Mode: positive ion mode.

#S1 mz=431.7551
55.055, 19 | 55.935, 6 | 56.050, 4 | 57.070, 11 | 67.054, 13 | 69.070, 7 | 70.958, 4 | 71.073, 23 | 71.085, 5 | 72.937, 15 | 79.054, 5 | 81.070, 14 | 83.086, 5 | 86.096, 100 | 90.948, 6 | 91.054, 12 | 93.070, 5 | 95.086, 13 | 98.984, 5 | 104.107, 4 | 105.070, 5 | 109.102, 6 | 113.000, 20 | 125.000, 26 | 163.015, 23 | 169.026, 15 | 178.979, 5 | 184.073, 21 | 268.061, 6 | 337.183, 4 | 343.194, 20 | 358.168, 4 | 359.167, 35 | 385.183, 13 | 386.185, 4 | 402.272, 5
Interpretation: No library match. No confident formula. Small ions: 109.102 C8H13+, 95.086 C7H11+, 91.054 C7H7+, 86.096 C5H12N+, 81.070 C6H9+, 79.054 C6H7+, 69.070 C5H9+, 67.054 C5H7+, 57.070 C4H9+, 55.055 C4H7+. RT = 347 s

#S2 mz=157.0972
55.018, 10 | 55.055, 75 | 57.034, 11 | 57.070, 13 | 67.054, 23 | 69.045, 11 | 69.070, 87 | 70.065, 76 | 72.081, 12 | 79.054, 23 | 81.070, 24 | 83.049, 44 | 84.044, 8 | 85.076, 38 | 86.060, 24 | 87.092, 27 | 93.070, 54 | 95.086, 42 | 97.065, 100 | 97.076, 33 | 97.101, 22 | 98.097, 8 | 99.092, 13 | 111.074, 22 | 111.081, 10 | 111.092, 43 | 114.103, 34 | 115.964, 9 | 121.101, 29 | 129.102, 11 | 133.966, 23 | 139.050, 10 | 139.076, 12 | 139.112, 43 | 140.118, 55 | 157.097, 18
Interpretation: C7H13N2O2+; most likely C7H12N2O2 as [M+H]+. No structure assigned. Estimated probability 0.82. RT = 316 s.
Fragment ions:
55.018: C3H3O+
55.055: C4H7+
57.034: C3H5O+
57.070: C4H9+
67.054: C5H7+
69.045: C3H5N2+
69.070: C5H9+
70.065: C4H8N+
72.081: C4H10N+
79.054: C6H7+
81.070: C6H9+
83.049: C5H7O+
84.044: C4H6NO+
85.076: C4H9N2+
86.060: C4H8NO+
87.092: C4H11N2+
97.065: C6H9O+
97.076: C5H9N2+
98.097: C6H12N+
99.092: C5H11N2+
111.092: C6H11N2+
129.102: C6H13N2O+
157.097: C7H13N2O2+ (precursor)

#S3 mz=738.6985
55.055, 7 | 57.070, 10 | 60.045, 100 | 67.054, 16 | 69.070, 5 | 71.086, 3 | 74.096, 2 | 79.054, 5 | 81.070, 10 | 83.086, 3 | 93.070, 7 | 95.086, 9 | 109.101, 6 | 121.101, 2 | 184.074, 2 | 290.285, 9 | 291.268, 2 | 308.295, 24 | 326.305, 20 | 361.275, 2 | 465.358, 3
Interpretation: A weak lead: Cer 46:1;O4, C46H91NO5, [M+H]+. Estimated probability 0.59. RT = 292 s.
Fragment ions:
55.055: C4H7+
57.070: C4H9+
60.045: C2H6NO+
67.054: C5H7+
69.070: C5H9+
79.054: C6H7+
81.070: C6H9+
93.070: C7H9+
95.086: C7H11+
109.101: C8H13+
290.285: C20H36N+
308.295: C20H38NO+
326.305: C20H40NO2+

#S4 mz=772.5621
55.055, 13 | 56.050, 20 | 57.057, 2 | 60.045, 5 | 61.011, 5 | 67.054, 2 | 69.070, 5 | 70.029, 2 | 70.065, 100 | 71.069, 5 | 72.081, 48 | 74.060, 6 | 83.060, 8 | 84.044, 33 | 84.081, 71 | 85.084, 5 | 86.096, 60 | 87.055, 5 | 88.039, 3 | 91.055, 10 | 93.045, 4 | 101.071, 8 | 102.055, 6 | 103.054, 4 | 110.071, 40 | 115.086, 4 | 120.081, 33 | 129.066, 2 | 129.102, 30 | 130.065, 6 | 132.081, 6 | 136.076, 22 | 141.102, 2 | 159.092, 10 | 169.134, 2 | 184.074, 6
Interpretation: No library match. No confident formula. Small ions: 159.092 C10H11N2+, 136.076 C8H10NO+, 132.081 C9H10N+, 130.065 C9H8N+, 129.102 C6H13N2O+, 120.081 C8H10N+, 110.071 C5H8N3+, 102.055 C4H8NO2+, 101.071 C4H9N2O+, 91.055 C7H7+, 86.096 C5H12N+, 84.081 C5H10N+, 84.044 C4H6NO+, 83.060 C4H7N2+, 74.060 C3H8NO+, 72.081 C4H10N+, 70.065 C4H8N+, 56.050 C3H6N+, 55.055 C4H7+. Commonly read as 136.076 (tyrosine immonium), 120.081 (phenylalanine immonium), 110.071 (histidine immonium), though other structures fit. RT = 352 s

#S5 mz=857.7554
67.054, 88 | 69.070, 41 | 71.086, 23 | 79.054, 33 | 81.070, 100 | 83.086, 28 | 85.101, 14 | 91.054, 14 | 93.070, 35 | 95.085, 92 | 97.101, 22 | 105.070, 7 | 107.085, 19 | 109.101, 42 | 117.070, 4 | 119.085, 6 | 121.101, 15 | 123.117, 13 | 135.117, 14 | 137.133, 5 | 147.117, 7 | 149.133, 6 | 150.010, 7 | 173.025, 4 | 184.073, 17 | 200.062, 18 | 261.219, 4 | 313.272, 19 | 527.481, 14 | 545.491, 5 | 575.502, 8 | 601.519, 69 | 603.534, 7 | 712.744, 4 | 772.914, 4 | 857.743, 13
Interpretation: C55H101O6+; most likely C55H100O6 as [M+H]+. No structure assigned. Estimated probability 0.82. RT = 301 s.
Fragment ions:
67.054: C5H7+
69.070: C5H9+
71.086: C5H11+
79.054: C6H7+
81.070: C6H9+
83.086: C6H11+
85.101: C6H13+
91.054: C7H7+
93.070: C7H9+
95.085: C7H11+
97.101: C7H13+
105.070: C8H9+
107.085: C8H11+
109.101: C8H13+
117.070: C9H9+
119.085: C9H11+
121.101: C9H13+
123.117: C9H15+
135.117: C10H15+
137.133: C10H17+
147.117: C11H15+
149.133: C11H17+
184.073: C9H12O4+•
527.481: C36H63O2+
545.491: C36H65O3+
575.502: C37H67O4+
601.519: C39H69O4+
603.534: C39H71O4+

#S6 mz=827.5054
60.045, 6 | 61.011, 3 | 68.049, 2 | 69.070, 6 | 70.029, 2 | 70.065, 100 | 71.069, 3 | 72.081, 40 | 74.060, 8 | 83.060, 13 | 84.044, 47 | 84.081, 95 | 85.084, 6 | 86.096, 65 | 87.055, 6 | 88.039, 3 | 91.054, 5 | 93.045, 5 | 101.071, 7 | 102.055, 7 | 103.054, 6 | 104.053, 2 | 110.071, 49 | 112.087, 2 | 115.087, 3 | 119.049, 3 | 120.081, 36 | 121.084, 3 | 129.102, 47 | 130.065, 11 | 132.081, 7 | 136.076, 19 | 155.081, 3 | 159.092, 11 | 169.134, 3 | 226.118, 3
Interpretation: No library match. No confident formula. Small ions: 159.092 C10H11N2+, 136.076 C8H10NO+, 132.081 C9H10N+, 130.065 C9H8N+, 129.102 C6H13N2O+, 120.081 C8H10N+, 110.071 C5H8N3+, 103.054 C8H7+, 102.055 C4H8NO2+, 101.071 C4H9N2O+, 93.045 C5H5N2+, 91.054 C7H7+, 87.055 C3H7N2O+, 86.096 C5H12N+, 84.081 C5H10N+, 84.044 C4H6NO+, 83.060 C4H7N2+, 74.060 C3H8NO+, 72.081 C4H10N+, 70.065 C4H8N+, 69.070 C5H9+, 60.045 C2H6NO+. Commonly read as 136.076 (tyrosine immonium), 120.081 (phenylalanine immonium), 110.071 (histidine immonium), though other structures fit. RT = 360 s

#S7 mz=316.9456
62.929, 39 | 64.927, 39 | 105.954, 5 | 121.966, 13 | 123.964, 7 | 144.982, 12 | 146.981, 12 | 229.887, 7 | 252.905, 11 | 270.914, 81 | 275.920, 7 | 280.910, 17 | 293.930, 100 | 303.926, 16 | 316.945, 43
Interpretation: Reads as inorganic or metal-containing ion. Estimated probability 0.80. RT = 320 s

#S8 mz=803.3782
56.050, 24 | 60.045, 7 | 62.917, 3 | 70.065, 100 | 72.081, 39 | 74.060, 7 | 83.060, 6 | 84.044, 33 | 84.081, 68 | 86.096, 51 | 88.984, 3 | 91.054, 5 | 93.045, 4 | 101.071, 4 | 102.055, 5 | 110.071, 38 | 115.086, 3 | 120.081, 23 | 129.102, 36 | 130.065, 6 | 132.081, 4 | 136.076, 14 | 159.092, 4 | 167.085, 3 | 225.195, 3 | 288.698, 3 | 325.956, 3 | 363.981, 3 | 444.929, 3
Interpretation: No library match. No confident formula. Small ions: 136.076 C8H10NO+, 130.065 C9H8N+, 129.102 C6H13N2O+, 120.081 C8H10N+, 110.071 C5H8N3+, 91.054 C7H7+, 86.096 C5H12N+, 84.081 C5H10N+, 84.044 C4H6NO+, 83.060 C4H7N2+, 74.060 C3H8NO+, 72.081 C4H10N+, 70.065 C4H8N+, 60.045 C2H6NO+, 56.050 C3H6N+. Commonly read as 120.081 (phenylalanine immonium), 110.071 (histidine immonium), 86.096 (leucine or isoleucine immonium), though other structures fit. RT = 364 s

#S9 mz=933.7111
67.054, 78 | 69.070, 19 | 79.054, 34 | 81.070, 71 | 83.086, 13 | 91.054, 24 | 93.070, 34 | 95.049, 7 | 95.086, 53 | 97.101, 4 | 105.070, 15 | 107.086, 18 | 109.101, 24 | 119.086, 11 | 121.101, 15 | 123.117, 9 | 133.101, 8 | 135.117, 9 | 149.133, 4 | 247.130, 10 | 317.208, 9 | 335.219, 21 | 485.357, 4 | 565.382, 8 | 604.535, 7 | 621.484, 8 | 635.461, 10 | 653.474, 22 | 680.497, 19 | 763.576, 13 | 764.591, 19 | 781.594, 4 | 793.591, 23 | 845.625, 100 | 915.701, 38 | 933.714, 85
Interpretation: Best ion formula, uncertain: C57H98NaO8+. RT = 330 s.
Fragment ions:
67.054: C5H7+
69.070: C5H9+
79.054: C6H7+
81.070: C6H9+
83.086: C6H11+
91.054: C7H7+
93.070: C7H9+
95.049: C6H7O+
95.086: C7H11+
97.101: C7H13+
105.070: C8H9+
107.086: C8H11+
109.101: C8H13+
119.086: C9H11+
121.101: C9H13+
123.117: C9H15+
133.101: C10H13+
135.117: C10H15+
149.133: C11H17+
247.130: C13H20NaO3+
317.208: C18H30NaO3+
335.219: C18H32NaO4+
621.484: C39H66NaO4+
653.474: C39H66NaO6+
680.497: C41H69NaO6+•
764.591: C47H81NaO6+•
781.594: C47H82NaO7+
845.625: C52H86NaO7+
915.701: C57H96NaO7+
933.714: C57H98NaO8+ (precursor)

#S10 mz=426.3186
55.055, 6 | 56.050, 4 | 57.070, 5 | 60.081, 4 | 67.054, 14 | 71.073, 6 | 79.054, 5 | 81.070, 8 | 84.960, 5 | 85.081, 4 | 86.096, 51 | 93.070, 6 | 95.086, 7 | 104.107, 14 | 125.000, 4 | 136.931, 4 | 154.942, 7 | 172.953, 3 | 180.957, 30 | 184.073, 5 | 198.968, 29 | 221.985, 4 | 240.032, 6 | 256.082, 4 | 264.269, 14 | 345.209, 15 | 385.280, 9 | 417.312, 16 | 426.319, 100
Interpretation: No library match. No confident formula. Small ions: 104.107 C5H14NO+, 95.086 C7H11+, 93.070 C7H9+, 86.096 C5H12N+, 81.070 C6H9+, 79.054 C6H7+, 67.054 C5H7+, 60.081 C3H10N+, 57.070 C4H9+, 56.050 C3H6N+, 55.055 C4H7+. Commonly read as 104.107 (choline), though other structures fit. RT = 349 s

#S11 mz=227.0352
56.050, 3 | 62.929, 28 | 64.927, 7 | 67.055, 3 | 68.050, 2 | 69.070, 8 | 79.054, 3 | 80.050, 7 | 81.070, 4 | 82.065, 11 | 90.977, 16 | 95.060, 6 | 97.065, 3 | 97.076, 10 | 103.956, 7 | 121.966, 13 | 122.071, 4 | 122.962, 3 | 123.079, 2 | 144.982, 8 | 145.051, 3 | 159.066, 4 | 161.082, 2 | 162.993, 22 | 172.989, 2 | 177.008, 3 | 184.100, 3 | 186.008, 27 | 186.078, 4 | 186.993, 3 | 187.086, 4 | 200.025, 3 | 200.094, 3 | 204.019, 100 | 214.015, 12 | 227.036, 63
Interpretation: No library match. No confident formula. RT = 318 s

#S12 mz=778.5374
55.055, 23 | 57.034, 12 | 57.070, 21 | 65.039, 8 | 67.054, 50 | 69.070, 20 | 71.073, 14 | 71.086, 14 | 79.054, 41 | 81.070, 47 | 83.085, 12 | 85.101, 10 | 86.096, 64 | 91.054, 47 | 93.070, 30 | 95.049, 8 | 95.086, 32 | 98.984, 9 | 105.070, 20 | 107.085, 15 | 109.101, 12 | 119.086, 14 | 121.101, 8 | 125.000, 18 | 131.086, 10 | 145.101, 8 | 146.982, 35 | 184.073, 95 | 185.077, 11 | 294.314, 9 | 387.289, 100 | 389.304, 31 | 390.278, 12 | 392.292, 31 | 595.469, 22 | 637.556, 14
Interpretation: Best ion formula, uncertain: C44H77NO8P+. Estimated probability 0.52. RT = 336 s.
Fragment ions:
55.055: C4H7+
57.034: C3H5O+
57.070: C4H9+
65.039: C5H5+
67.054: C5H7+
69.070: C5H9+
71.086: C5H11+
79.054: C6H7+
81.070: C6H9+
83.085: C6H11+
85.101: C6H13+
86.096: C5H12N+
91.054: C7H7+
93.070: C7H9+
95.049: C6H7O+
95.086: C7H11+
98.984: H4O4P+
105.070: C8H9+
107.085: C8H11+
109.101: C8H13+
119.086: C9H11+
121.101: C9H13+
125.000: C2H6O4P+
131.086: C10H11+
145.101: C11H13+
184.073: C5H15NO4P+
294.314: C20H40N+
387.289: C25H39O3+
389.304: C25H41O3+
392.292: C20H43NO4P+
595.469: C32H68O7P+
637.556: C43H73O3+

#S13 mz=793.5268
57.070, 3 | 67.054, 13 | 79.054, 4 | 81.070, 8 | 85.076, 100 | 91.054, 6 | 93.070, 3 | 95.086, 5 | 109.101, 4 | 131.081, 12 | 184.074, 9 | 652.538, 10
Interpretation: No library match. No confident formula. Small ions: 131.081 C5H11N2O2+, 95.086 C7H11+, 91.054 C7H7+, 85.076 C4H9N2+, 81.070 C6H9+, 67.054 C5H7+. RT = 282 s

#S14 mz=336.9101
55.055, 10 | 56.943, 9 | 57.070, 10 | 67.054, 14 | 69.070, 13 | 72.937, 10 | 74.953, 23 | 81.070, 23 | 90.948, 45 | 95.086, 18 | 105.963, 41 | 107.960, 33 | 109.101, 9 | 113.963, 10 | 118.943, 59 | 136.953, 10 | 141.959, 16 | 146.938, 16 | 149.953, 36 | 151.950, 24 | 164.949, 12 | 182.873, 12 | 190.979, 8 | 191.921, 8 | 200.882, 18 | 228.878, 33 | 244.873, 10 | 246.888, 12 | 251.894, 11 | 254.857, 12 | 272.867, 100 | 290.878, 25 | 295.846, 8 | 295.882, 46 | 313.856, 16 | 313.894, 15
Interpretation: Reads as inorganic or metal-containing ion. Estimated probability 0.80. RT = 344 s

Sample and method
Species: Mus musculus
Acquired on: Q Exactive
Preparation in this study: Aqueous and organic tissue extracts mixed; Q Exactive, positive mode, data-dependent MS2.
Method: Q Exactive, positive mode, ddMS2
Extract: aqueous and organic extracts mixed
Material: oesophagus tissue
Dataset: Mice GIMap Oesophagus Positive
